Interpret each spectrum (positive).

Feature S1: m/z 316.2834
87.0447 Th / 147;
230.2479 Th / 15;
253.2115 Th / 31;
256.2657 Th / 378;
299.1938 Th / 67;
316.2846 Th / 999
Tentative composition C18H38NO3+. RT = 115 s

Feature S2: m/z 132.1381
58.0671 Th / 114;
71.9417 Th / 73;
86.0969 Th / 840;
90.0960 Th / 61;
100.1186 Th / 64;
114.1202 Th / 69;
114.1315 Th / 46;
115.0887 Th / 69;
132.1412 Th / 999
Ranked ion formulas (unconfirmed): C7H18NO+ 0.63. Precursor loses C2H6O to 86.0969. By mass alone: 86.0969 C5H12N+. RT = 141 s

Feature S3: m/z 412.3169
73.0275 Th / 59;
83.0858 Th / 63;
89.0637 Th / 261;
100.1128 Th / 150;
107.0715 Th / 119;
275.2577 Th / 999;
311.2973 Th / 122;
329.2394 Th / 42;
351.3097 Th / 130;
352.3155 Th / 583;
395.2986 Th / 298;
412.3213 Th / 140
By mass alone: 100.1128 C6H14N+, 83.0858 C6H11+. RT = 185 s

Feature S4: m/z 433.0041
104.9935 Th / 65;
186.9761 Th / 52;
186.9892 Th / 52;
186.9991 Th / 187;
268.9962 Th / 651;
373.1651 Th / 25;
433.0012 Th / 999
Probably not a sample metabolite as such: salt cluster ion, C10H15O10Na6+. Estimated probability 0.83. RT = 24 s

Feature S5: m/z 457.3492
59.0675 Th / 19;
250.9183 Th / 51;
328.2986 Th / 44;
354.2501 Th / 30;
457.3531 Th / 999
The ion is C24H50NaO6+. This ion alone may not settle the call. RT = 157 s

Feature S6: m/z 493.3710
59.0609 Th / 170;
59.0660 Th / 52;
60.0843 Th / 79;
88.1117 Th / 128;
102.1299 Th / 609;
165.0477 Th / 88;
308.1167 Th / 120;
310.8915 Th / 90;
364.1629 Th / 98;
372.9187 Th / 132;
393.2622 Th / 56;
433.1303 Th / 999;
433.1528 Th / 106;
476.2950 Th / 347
By mass alone: 88.1117 C5H14N+, 59.0609 C2H7N2+. RT = 50 s

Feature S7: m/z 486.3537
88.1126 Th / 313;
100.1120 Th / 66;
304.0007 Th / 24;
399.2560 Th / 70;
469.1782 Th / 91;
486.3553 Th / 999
By mass alone: 100.1120 C6H14N+, 88.1126 C5H14N+. RT = 70 s

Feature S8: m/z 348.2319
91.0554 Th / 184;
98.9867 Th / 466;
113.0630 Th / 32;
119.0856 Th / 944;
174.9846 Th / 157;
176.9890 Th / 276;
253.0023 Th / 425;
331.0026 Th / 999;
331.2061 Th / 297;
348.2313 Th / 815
Precursor loses NH3 to 331.2061. By mass alone: 119.0856 C9H11+. RT = 115 s

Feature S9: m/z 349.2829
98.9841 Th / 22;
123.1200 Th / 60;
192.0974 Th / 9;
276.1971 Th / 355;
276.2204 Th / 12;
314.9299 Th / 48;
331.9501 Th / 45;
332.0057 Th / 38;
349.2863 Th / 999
Ranked ion formulas (unconfirmed): C21H37N2O2+ 0.14. RT = 49 s

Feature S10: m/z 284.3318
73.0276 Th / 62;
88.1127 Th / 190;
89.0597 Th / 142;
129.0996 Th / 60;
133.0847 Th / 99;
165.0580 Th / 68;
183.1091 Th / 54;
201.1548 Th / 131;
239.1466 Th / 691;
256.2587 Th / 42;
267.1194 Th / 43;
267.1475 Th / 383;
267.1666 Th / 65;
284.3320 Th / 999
By mass alone: 88.1127 C5H14N+, 73.0276 C3H5O2+. RT = 144 s

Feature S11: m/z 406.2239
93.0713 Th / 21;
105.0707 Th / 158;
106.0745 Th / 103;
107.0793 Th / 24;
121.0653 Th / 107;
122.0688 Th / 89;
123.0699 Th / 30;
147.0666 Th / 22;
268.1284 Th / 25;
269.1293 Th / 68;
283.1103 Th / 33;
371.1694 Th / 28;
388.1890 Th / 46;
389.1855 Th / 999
By mass alone: 121.0653 C8H9O+, 105.0707 C8H9+. RT = 31 s

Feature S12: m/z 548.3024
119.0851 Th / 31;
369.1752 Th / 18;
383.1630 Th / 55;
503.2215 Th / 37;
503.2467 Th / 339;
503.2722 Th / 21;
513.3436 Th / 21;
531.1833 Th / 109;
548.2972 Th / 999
Precursor loses C2H7N to 503.2467. By mass alone: 119.0851 C9H11+. RT = 101 s

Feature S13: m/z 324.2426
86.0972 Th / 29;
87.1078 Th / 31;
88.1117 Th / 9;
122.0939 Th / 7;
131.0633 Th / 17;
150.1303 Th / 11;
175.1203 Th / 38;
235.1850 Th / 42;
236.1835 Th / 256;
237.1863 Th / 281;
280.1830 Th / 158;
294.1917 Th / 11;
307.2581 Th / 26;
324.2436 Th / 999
Tentative composition C21H30N3+. RT = 41 s

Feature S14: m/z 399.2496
55.0585 Th / 8;
57.0744 Th / 18;
83.0894 Th / 13;
88.1157 Th / 8;
101.0965 Th / 48 C6H13O+;
143.0129 Th / 38;
180.9911 Th / 20;
199.0734 Th / 145 C6H16O5P+;
243.1022 Th / 6;
256.8732 Th / 10;
256.9672 Th / 92;
299.1624 Th / 273 C12H28O6P+ (loss of C6H12O);
338.9682 Th / 196;
399.2502 Th / 999 C18H40O7P+ (precursor)
Likely Tri(butoxyethyl)phosphate, CCCCOCCOP(=O)(OCCOCCCC)OCCOCCCC (C18H39O7P, [M+H]+). Estimated probability 0.82. RT = 69 s.
Ranked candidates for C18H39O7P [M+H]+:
  Tri(butoxyethyl)phosphate, CCCCOCCOP(=O)(OCCOCCCC)OCCOCCCC 0.82
  something else 0.18

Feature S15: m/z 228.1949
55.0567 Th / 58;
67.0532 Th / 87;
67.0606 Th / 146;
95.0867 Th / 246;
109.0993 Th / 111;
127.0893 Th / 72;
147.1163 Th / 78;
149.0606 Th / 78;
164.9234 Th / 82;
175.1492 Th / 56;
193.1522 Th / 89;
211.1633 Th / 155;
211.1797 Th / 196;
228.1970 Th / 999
The ion is C13H26NO2+. RT = 197 s

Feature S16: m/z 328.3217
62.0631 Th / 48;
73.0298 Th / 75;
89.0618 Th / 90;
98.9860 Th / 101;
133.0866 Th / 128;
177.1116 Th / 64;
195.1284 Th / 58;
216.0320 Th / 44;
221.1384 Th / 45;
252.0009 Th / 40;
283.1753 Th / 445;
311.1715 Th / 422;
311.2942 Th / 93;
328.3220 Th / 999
Tentative composition C20H42NO2+. RT = 195 s

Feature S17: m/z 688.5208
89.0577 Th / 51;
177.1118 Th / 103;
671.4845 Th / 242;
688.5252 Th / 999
Tentative composition C34H74NO12+. RT = 99 s

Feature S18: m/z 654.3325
337.0234 Th / 34;
393.0904 Th / 40;
525.1880 Th / 84;
581.2416 Th / 380 C29H43O8P2+ (loss of C4H11N);
616.1863 Th / 21;
635.2615 Th / 30;
637.3042 Th / 999 C33H51O8P2+ (loss of NH3);
654.3303 Th / 247 C33H54NO8P2+ (precursor)
Tentatively CC(C)(C)c1ccc(OP2(=O)OCC3(CO2)COP(=O)(Oc2ccc(C(C)(C)C)cc2C(C)(C)C)OC3)c(C(C)(C)C)c1 (C33H50O8P2, [M+NH4]+). Estimated probability 0.63. RT = 158 s.
Ranked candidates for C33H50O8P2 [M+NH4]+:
  CC(C)(C)c1ccc(OP2(=O)OCC3(CO2)COP(=O)(Oc2ccc(C(C)(C)C)cc2C(C)(C)C)OC3)c(C(C)(C)C)c1 0.63
  something else 0.37

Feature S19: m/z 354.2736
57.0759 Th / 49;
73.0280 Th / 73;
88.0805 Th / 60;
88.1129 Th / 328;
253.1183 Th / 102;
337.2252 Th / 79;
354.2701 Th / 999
By mass alone: 88.1129 C5H14N+, 73.0280 C3H5O2+. RT = 67 s

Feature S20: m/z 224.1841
59.0540 Th / 105;
73.0663 Th / 519;
116.0509 Th / 55;
117.0955 Th / 138;
128.0659 Th / 39;
129.0712 Th / 184;
131.1070 Th / 404 C7H15O2+ (loss of C3H11NO2);
150.0320 Th / 21;
171.1131 Th / 67;
207.1592 Th / 999 C10H23O4+ (loss of NH3);
224.1857 Th / 204 C10H26NO4+ (precursor)
C10H26NO4+; most likely C10H22O4 as [M+NH4]+. No structure assigned. Estimated probability 0.77. RT = 28 s.
Ranked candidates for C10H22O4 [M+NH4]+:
  3-[3-(3-methoxypropoxy)propoxy]propan-1-ol, COCCCOCCCOCCCO 0.14
  COCC(C)OCC(C)OCC(C)O 0.10
  something else 0.76

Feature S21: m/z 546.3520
135.0834 Th / 19;
146.9806 Th / 46;
341.2983 Th / 42;
341.3098 Th / 23;
487.2823 Th / 233 C23H45NaO7P+ (loss of C3H9N);
546.3540 Th / 999 C26H54NNaO7P+ (precursor)
Likely the lipid LPC 18:0 (C26H54NO7P, [M+Na]+). Estimated probability 0.74. RT = 134 s

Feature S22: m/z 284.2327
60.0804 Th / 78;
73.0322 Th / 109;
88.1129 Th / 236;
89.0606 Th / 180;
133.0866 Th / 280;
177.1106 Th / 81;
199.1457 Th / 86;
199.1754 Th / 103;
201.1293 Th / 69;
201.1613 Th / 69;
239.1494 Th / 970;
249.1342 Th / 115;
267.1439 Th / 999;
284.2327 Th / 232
By mass alone: 89.0606 C4H9O2+, 88.1129 C5H14N+, 60.0804 C3H10N+. RT = 154 s

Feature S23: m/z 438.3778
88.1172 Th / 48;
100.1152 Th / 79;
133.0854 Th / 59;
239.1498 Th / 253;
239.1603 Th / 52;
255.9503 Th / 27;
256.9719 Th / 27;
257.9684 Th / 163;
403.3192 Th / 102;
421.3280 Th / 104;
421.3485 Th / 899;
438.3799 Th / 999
Tentative composition C23H52NO6+. The call may need more than this one scan. RT = 110 s

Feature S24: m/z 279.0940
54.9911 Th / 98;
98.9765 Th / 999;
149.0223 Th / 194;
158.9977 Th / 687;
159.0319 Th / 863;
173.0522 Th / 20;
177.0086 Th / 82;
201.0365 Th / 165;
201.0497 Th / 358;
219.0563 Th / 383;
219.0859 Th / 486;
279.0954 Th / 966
Reads as metal adduct ion. Estimated probability 0.62. RT = 143 s

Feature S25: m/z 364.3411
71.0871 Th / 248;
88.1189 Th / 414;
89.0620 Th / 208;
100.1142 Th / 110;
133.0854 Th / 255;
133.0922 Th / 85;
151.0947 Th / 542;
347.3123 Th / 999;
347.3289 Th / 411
Tentative composition C20H46NO4+. The call may need more than this one scan. RT = 167 s

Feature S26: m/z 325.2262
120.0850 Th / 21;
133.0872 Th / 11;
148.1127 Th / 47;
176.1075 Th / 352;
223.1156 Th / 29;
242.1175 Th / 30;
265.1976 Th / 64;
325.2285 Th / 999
Ranked ion formulas (unconfirmed): C21H29N2O+ 0.44. By mass alone: 148.1127 C10H14N+. RT = 72 s

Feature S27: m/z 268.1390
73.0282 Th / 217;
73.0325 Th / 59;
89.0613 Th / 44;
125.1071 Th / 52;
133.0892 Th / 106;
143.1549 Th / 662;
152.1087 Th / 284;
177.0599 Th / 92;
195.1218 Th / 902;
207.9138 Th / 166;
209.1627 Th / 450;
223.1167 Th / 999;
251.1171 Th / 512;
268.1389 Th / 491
By mass alone: 125.1071 C7H13N2+, 73.0282 C3H5O2+. RT = 109 s

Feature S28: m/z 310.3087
71.0520 Th / 28;
101.0608 Th / 76;
117.0167 Th / 36;
167.0354 Th / 29;
181.0866 Th / 98;
228.2312 Th / 561 C14H30NO+ (loss of C6H10);
293.1728 Th / 271;
310.3102 Th / 999 C20H40NO+ (precursor)
C20H40NO+; most likely C20H39NO as [M+H]+. No structure assigned. Estimated probability 0.70. RT = 192 s.
Ranked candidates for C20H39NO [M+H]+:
  N-cyclohexyltetradecanamide, CCCCCCCCCCCCCC(=O)NC1CCCCC1 0.45
  something else 0.55

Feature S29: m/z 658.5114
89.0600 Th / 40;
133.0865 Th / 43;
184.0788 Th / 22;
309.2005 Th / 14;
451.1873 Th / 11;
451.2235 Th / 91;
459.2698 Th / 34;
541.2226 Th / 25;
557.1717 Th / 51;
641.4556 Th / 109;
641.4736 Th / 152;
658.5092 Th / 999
By mass alone: 133.0865 C6H13O3+, 89.0600 C4H9O2+. RT = 114 s

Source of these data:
Sample: run type: pooled QC; method: QTOF positive mode
Title: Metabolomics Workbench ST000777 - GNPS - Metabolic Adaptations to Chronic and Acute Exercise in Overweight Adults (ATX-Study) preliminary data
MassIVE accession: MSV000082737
